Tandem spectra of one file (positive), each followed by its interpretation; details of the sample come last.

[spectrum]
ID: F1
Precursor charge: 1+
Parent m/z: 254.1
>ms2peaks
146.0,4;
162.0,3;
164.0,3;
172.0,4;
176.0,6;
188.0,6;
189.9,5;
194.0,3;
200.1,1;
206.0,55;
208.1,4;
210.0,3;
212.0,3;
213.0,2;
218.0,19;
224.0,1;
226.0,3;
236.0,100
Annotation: Ion formula probably C12H16NO5+. The call may need more than this one scan. RT = 3825 s CE 35.

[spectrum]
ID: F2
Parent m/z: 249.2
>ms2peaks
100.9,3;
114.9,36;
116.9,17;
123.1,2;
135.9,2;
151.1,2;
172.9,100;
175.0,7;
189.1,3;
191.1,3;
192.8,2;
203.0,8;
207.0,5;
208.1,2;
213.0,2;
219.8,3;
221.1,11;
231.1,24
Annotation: Ion formula probably C13H29O4+. The call may need more than this one scan. RT = 3808 s CE 35.

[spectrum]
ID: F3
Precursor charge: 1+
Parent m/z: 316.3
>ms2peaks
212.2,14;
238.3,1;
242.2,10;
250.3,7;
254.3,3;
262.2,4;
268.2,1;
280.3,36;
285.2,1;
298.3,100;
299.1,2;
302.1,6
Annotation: Ion formula probably C18H38NO3+. The call may need more than this one scan. RT = 3811 s CE 35.

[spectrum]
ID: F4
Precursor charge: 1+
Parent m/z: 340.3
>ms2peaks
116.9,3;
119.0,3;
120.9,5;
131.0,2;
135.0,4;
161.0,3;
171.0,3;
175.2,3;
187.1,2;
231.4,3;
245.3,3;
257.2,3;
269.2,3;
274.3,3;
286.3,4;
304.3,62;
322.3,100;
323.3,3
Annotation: Ion formula probably C20H38NO3+. The call may need more than this one scan. RT = 3812 s CE 35.

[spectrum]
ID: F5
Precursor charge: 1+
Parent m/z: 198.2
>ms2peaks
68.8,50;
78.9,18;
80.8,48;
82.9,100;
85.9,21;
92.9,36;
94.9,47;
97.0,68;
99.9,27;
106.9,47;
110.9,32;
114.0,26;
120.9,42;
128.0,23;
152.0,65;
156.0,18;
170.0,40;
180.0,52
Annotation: Ion formula probably C12H24NO+. The call may need more than this one scan. RT = 3826 s CE 35.

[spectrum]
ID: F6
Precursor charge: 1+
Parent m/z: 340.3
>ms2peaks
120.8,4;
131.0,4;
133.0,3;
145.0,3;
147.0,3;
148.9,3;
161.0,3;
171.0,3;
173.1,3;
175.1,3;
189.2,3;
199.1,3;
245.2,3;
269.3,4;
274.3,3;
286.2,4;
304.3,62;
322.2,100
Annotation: Ion formula probably C20H38NO3+. The call may need more than this one scan. RT = 3820 s CE 35.

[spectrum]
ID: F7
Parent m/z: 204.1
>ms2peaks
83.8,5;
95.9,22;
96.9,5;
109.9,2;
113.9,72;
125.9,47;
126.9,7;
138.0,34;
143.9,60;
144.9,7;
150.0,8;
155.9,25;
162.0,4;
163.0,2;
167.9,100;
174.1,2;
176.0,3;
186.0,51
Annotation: Ion formula probably C8H14NO5+. The call may need more than this one scan. RT = 3827 s CE 35.

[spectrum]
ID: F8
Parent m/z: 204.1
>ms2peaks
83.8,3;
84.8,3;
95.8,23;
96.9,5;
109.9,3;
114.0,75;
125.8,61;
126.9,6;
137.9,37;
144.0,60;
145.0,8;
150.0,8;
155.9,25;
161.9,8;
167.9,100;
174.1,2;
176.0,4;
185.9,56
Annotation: Ion formula probably C8H14NO5+. The call may need more than this one scan. RT = 3822 s CE 35.

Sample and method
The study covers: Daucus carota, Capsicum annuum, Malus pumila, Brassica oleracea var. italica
Instrument: LTQ-FT (Thermo Fisher Scientific)
Sample metadata: tissue: peeled bulb; isolate: KDRI2022_SE62_KP012; organism: Allium cepa
Data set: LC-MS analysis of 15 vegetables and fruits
